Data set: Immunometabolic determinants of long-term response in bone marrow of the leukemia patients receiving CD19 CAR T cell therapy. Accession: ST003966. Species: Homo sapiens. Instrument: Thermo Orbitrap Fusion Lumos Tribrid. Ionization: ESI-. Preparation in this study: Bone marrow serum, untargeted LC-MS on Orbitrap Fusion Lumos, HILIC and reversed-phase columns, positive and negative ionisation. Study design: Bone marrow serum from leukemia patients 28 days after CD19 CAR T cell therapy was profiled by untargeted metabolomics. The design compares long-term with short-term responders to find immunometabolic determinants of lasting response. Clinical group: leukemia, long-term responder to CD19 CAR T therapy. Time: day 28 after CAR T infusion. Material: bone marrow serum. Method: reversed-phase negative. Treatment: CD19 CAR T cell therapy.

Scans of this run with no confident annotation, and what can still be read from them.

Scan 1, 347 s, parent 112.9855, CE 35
44.9977=42%
68.9953=100% <CF3- (loss of CO2)>
Call: [M-H]- of C2HF3O2, probably Trifluoroacetic acid, O=C(O)C(F)(F)F. Class: Carboxylic acids and derivatives. Estimated probability 0.81.
Chance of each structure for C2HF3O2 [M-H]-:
- Trifluoroacetic acid, O=C(O)C(F)(F)F: 81%
- something else: 19%

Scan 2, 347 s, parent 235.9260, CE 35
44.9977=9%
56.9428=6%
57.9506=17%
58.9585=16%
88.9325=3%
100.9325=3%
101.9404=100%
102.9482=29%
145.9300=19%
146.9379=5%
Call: Likely inorganic or metal-containing ion. Estimated probability 0.80.

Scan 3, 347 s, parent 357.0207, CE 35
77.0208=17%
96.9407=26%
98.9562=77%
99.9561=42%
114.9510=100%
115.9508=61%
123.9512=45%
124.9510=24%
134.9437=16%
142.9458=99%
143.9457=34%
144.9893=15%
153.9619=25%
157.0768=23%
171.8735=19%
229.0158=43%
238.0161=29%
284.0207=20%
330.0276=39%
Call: Likely inorganic or metal-containing ion. Estimated probability 0.80.
